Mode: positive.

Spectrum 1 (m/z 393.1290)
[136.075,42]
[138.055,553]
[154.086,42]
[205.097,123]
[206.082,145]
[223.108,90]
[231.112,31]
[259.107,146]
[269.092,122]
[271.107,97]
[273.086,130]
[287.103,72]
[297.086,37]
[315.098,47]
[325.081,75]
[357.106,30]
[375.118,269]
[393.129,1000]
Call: Precursor loses H2O to 375.118. Low-mass fragments fit 154.086 C8H12NO2+, 138.055 C7H8NO2+. RT 129 s.

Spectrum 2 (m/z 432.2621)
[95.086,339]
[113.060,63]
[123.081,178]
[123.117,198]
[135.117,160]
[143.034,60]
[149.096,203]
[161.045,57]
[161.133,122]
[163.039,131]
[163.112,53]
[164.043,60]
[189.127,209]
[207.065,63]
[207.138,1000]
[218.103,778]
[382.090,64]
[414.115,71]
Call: Tentative composition C21H38NO8+. A better scan would help confirm this. RT 116 s.

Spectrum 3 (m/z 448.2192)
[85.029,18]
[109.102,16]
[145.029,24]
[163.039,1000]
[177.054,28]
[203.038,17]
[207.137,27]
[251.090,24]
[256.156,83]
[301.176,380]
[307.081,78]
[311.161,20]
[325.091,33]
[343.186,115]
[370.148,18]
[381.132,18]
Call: Unassigned. RT 110 s.

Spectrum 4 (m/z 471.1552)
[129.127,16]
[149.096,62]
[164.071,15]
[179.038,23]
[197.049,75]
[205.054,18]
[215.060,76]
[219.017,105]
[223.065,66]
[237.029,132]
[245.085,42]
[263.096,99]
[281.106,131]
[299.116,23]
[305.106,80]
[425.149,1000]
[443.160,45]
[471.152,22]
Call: Candidate ion formulas, none certain: C19H27N4O8S+ 0.21. Precursor loses CH2O2 to 425.149. Low-mass fragments fit 149.096 C10H13O+. RT 114 s.

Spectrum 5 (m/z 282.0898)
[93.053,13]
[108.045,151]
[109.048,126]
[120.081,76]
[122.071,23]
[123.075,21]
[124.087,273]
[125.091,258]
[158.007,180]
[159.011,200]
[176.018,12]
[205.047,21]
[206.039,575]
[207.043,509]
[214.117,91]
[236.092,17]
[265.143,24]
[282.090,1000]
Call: Low-mass fragments fit 124.087 C6H10N3+, 120.081 C8H10N+, 108.045 C6H6NO+. RT 121 s.

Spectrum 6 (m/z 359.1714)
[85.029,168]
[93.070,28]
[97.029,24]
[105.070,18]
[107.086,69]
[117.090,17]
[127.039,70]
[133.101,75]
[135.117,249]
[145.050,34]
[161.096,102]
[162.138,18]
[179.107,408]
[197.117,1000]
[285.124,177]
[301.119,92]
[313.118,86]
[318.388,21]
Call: [M+H]+ of C17H26O8; a weak lead is CC1(C)CC(OC2OC(CO)C(O)C(O)C2O)CC2(C)OC(=O)C=C12 or something close to it. Class: Organooxygen compounds. RT 121 s.
Ranked candidates for C17H26O8 [M+H]+: CC1(C)CC(OC2OC(CO)C(O)C(O)C2O)CC2(C)OC(=O)C=C12 (61%); none of these (39%)

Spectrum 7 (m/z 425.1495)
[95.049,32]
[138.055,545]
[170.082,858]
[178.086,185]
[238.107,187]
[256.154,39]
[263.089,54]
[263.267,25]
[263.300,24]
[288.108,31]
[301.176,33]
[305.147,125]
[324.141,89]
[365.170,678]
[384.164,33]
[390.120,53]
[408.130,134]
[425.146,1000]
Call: Low-mass fragments fit 170.082 C8H12NO3+, 138.055 C7H8NO2+. RT 114 s.

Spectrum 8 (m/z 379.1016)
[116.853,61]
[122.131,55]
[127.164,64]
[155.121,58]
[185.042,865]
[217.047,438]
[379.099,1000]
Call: The ion is C16H20NaO9+. A better scan would help confirm this. RT 117 s.
Ranked candidates for C16H20O9 [M+Na]+: COc1cc(C=CC(=O)O)ccc1OC1OC(CO)C(O)C(O)C1O (23%); Feruloyl Hexoside, COc1cc(C=CC(=O)OC2OC(CO)C(O)C(O)C2O)ccc1O (12%); COc1ccc(C=CC(=O)O)cc1OC1OC(CO)C(O)C(O)C1O (10%); COc1ccc(C=CC(=O)O)c(OC2OC(CO)C(O)C(O)C2O)c1 (5%); none of these (50%)

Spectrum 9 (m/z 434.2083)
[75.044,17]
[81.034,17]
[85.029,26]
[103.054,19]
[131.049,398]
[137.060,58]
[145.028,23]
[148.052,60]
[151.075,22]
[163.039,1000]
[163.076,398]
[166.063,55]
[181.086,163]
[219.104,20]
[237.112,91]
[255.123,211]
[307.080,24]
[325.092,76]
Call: Candidate ion formulas, none certain: C25H28N3O4+ 0.62. If right, neutral C25H27N3O4, [M+H]+. RT 109 s.

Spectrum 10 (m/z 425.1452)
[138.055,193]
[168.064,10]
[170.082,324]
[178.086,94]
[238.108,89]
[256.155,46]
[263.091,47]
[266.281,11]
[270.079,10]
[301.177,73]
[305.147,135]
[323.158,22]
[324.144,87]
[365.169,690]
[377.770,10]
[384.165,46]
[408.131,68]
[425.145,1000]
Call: Low-mass fragments fit 170.082 C8H12NO3+, 138.055 C7H8NO2+. RT 113 s.

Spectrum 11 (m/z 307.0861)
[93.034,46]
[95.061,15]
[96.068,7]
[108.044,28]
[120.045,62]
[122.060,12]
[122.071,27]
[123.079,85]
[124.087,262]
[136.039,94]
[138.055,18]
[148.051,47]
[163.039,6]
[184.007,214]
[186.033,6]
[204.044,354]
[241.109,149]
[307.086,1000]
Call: Likely Cc1cc(C)nc(NS(=O)(=O)c2ccc(NC=O)cc2)n1 (C13H14N4O3S, [M+H]+). Class: Benzene and substituted derivatives. RT 119 s.
Ranked candidates for C13H14N4O3S [M+H]+: Cc1cc(C)nc(NS(=O)(=O)c2ccc(NC=O)cc2)n1 (73%); none of these (27%)

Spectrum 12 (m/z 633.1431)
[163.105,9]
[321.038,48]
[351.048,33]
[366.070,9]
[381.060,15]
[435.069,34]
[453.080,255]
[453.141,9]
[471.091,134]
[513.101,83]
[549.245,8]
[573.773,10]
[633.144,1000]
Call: [M+Na]+ of C27H30O16; a weak lead is Lutonarin, O=c1cc(-c2ccc(O)c(O)c2)oc2cc(OC3OC(CO)C(O)C(O)C3O)c(C3OC(CO)C(O)C(O)C3O)c(O)c12 or something close to it. Class: Flavonoids. RT 131 s.
Ranked candidates for C27H30O16 [M+Na]+: Lutonarin, O=c1cc(-c2ccc(O)c(O)c2)oc2cc(OC3OC(CO)C(O)C(O)C3O)c(C3OC(CO)C(O)C(O)C3O)c(O)c12 (20%); Meloside L, O=c1cc(-c2ccc(O)c(O)c2)oc2cc(O)c(C3OC(CO)C(O)C(O)C3OC3OC(CO)C(O)C(O)C3O)c(O)c12 (6%); 2''-O-Galactopyranosylorientin, O=c1cc(-c2ccc(O)c(O)c2)oc2c(C3OC(CO)C(O)C(O)C3OC3OC(CO)C(O)C(O)C3O)c(O)cc(O)c12 (4%); none of these (70%)

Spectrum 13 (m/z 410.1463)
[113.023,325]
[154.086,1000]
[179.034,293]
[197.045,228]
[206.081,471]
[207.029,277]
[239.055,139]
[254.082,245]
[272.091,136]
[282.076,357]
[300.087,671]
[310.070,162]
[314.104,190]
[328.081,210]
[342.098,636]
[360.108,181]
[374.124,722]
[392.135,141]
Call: Candidate ion formulas, none certain: C19H24NO9+ 0.65. Precursor loses H2O to 392.135, 2 H2O to 374.124. Low-mass fragments fit 154.086 C8H12NO2+, 113.023 C5H5O3+. RT 120 s.

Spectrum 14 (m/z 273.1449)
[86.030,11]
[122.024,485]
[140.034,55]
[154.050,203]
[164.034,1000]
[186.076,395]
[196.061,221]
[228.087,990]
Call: Precursor loses C2H7N to 228.087. Low-mass fragments fit 154.050 C7H8NO3+, 140.034 C6H6NO3+. RT 111 s.

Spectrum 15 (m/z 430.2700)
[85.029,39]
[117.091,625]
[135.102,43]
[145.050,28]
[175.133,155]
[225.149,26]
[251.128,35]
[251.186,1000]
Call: Candidate ion formulas, none certain: C20H42NNaO5P+ 0.18. Low-mass fragments fit 117.091 C6H13O2+. RT 129 s.

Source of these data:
Organism or sample type: Cucumis melo (melon)
MS platform: Q Exactive
Time: 5 days
Material: leaves
Treatment: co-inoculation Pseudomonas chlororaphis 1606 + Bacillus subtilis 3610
Data set: bacterized leaves
Keywords: Leaves changes after bacterization
Accession: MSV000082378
